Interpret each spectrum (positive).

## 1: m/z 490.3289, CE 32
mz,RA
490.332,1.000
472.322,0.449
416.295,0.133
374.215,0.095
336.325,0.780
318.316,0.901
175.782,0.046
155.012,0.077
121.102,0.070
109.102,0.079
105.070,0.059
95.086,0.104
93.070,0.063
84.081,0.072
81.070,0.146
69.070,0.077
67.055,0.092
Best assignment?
Probably LPE O-20:3, C25H48NO6P, as [M+H]+. tR 16.3 min.
Assigned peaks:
- m/z 67.055 C5H7+
- m/z 69.070 C5H9+
- m/z 81.070 C6H9+
- m/z 84.081 C5H10N+
- m/z 93.070 C7H9+
- m/z 95.086 C7H11+
- m/z 105.070 C8H9+
- m/z 109.102 C8H13+
- m/z 121.102 C9H13+
- m/z 318.316 C22H40N+
- m/z 336.325 C22H42NO+
- m/z 490.332 precursor

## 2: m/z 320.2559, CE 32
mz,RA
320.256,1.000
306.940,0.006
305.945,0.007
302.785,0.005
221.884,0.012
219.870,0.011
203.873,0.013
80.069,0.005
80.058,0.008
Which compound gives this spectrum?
Ion formula C18H35NNaO2+; adduct and structure open. Another ion of the same compound would help confirm this. tR 16.4 min.

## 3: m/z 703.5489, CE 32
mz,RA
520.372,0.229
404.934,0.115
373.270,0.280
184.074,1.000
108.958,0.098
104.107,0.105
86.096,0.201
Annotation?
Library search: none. No confident formula. Fragments with one fitting formula: 104.107 C5H14NO+, 86.096 C5H12N+. tR 16.2 min.

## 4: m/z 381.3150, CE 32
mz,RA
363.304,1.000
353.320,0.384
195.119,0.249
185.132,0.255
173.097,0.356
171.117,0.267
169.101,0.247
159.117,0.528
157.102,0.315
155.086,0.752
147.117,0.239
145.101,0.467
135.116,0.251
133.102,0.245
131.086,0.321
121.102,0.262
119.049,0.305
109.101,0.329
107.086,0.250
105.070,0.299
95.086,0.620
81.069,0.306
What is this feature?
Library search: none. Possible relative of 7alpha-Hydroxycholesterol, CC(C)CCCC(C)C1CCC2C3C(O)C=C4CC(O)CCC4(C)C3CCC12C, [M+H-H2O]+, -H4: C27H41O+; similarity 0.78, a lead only. Candidate ion formulas, none certain: C27H41O+, score 0.97. If C27H41O+: assigned ions: 363.304 C27H39+, 353.320 C26H41+, 185.132 C14H17+, 173.097 C12H13O+, 171.117 C13H15+, 169.101 C13H13+, 159.117 C12H15+, 157.102 C12H13+, 155.086 C12H11+, 147.117 C11H15+, 145.101 C11H13+, 135.116 C10H15+, 133.102 C10H13+, 131.086 C10H11+, 121.102 C9H13+, 119.049 C8H7O+, 109.101 C8H13+, 107.086 C8H11+, 105.070 C8H9+, 95.086 C7H11+, 81.069 C6H9+. Mass differences fit H2O to 363.304, CO to 353.320. The spectrum may be mixed. tR 16.4 min.

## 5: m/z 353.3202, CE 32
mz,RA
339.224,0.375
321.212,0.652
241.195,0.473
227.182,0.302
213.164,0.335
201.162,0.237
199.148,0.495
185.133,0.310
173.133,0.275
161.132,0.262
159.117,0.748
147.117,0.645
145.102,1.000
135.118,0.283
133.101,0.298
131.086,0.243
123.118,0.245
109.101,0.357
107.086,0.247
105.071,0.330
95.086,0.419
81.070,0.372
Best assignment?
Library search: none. No confident formula. Fragments with one fitting formula: 161.132 C12H17+, 159.117 C12H15+, 147.117 C11H15+, 145.102 C11H13+, 133.101 C10H13+, 131.086 C10H11+, 109.101 C8H13+, 95.086 C7H11+, 81.070 C6H9+. The spectrum may be mixed. tR 16.4 min.

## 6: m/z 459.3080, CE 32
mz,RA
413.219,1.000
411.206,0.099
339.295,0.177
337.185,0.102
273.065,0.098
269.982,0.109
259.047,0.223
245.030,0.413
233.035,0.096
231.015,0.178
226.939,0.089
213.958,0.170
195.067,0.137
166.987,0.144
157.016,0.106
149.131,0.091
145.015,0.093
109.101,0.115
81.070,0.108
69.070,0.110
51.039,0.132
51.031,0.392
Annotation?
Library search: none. No confident formula. Fragments with one fitting formula: 109.101 C8H13+, 81.070 C6H9+, 69.070 C5H9+. tR 16.4 min.

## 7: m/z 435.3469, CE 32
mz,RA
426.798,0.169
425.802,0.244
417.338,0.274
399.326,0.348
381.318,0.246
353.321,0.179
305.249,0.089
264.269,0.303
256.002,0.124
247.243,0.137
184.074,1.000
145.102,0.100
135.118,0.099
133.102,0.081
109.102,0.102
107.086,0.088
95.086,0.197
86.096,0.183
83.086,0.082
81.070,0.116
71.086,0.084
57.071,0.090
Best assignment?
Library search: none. No confident formula. Mass differences fit 2 H2O to 399.326. Fragments with one fitting formula: 107.086 C8H11+, 95.086 C7H11+, 86.096 C5H12N+, 83.086 C6H11+, 81.070 C6H9+, 71.086 C5H11+. tR 16.4 min.

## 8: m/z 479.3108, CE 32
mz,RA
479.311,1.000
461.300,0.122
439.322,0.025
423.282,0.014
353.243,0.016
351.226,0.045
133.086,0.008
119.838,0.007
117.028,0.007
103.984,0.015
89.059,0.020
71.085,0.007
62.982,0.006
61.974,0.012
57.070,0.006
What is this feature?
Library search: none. No confident formula. Mass differences fit H2O to 461.300. Fragments with one fitting formula: 133.086 C6H13O3+, 71.085 C5H11+. tR 16.4 min.

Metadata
Acquired on: Thermo Q Exactive HF-X Orbitrap
Study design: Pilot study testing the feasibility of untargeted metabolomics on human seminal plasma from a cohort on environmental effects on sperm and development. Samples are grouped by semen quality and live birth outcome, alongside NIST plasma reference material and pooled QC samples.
This injection: run type: pooled QC; material: Seminal plasma; chromatography: Reversed phase; Acquity UPLC HSS T3 C18 (100 x 2.1mm, 1.8um)
Data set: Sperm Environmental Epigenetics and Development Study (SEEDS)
